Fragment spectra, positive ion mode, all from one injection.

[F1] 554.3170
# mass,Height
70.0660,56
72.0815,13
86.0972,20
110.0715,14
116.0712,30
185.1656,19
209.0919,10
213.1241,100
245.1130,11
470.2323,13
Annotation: Best ion formula, uncertain: C26H44N5O8+. A better scan would help confirm this. Retention time: 7.2 min.
Assigned peaks: 245.1130: C8H15N5O4+•; 213.1241: C10H17N2O3+; 185.1656: C10H21N2O+; 116.0712: C5H10NO2+; 110.0715: C5H8N3+; 86.0972: C5H12N+; 72.0815: C4H10N+; 70.0660: C4H8N+

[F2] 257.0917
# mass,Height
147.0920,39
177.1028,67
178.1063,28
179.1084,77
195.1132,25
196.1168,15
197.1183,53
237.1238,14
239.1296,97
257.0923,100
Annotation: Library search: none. No formula scored well. Low-mass fragments fit 147.0920 C9H11N2+. Retention time: 7.2 min.

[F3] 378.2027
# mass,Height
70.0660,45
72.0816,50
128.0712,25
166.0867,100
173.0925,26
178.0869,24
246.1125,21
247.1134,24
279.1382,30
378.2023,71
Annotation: Best ion formula, uncertain: C19H28N3O5+. Another ion of the same compound would help confirm this. Retention time: 7.2 min.
Assigned peaks: 378.2023: C19H28N3O5+ precursor; 279.1382: C17H17N3O+•; 247.1134: C18H15O+ (loss of CH13N3O4); 178.0869: C10H12NO2+; 173.0925: C7H13N2O3+; 166.0867: C9H12NO2+; 128.0712: C6H10NO2+; 72.0816: C4H10N+; 70.0660: C4H8N+

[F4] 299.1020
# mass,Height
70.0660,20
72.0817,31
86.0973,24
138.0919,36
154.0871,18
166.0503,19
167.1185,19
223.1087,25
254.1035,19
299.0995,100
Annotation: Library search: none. Formula candidates: C16H15N2O4+ (score 0.28, explains 64%). Low-mass fragments fit 154.0871 C8H12NO2+, 138.0919 C8H12NO+, 86.0973 C5H12N+, 72.0817 C4H10N+, 70.0660 C4H8N+. Possible markers: 86.0973 (leucine or isoleucine immonium), 70.0660 (proline immonium). Retention time: 7.2 min.

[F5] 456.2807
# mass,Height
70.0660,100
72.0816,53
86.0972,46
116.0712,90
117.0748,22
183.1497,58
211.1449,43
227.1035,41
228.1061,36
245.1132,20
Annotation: C21H38N5O6+; most likely C21H37N5O6 as [M+H]+. No structure assigned. A better scan would help confirm this. Retention time: 7.2 min.
Assigned peaks: 245.1132: C8H15N5O4+•; 227.1035: C10H15N2O4+; 211.1449: C11H19N2O2+; 183.1497: C10H19N2O+; 116.0712: C5H10NO2+; 86.0972: C5H12N+; 72.0816: C4H10N+; 70.0660: C4H8N+

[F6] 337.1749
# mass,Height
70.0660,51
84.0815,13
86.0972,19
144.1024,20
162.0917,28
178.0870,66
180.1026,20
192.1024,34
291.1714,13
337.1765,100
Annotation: C17H25N2O5+; most likely C17H24N2O5 as [M+H]+. No structure assigned. Retention time: 7.2 min.
Assigned peaks: 337.1765: C17H25N2O5+ precursor; 291.1714: C16H23N2O3+ (loss of CH2O2); 192.1024: C11H14NO2+ (loss of C6H11NO3); 180.1026: C10H14NO2+ (loss of C7H11NO3); 178.0870: C10H12NO2+ (loss of C7H13NO3); 162.0917: C10H12NO+ (loss of C7H13NO4); 144.1024: C7H14NO2+ (loss of C10H11NO3); 86.0972: C5H12N+; 84.0815: C5H10N+; 70.0660: C4H8N+

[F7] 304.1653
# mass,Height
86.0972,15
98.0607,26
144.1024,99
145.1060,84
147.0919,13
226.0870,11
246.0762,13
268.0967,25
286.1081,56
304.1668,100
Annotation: C16H22N3O3+; most likely C16H21N3O3 as [M+H]+. No structure assigned. Retention time: 7.2 min.

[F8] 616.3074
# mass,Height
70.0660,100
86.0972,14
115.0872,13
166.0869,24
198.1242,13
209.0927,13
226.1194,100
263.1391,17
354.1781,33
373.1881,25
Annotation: [M+H]+ of C29H41N7O8; a weak lead is NC(=O)CCC(NC(=O)C1CCCN1)C(=O)NC(CCC(N)=O)C(=O)N1CCCC1C(=O)NC(Cc1ccccc1)C(=O)O or something close to it. Class: Polypeptides. Retention time: 7.2 min.
Assigned peaks: 354.1781: C15H24N5O5+; 263.1391: C12H17N5O2+•; 226.1194: C10H16N3O3+; 209.0927: C10H13N2O3+; 198.1242: C9H16N3O2+; 166.0869: C9H12NO2+; 115.0872: C5H11N2O+; 86.0972: C5H12N+; 70.0660: C4H8N+

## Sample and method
Source given for the study: cereal vinegar sediment (food)
Acquired on: Q Exactive HF-X
Sample: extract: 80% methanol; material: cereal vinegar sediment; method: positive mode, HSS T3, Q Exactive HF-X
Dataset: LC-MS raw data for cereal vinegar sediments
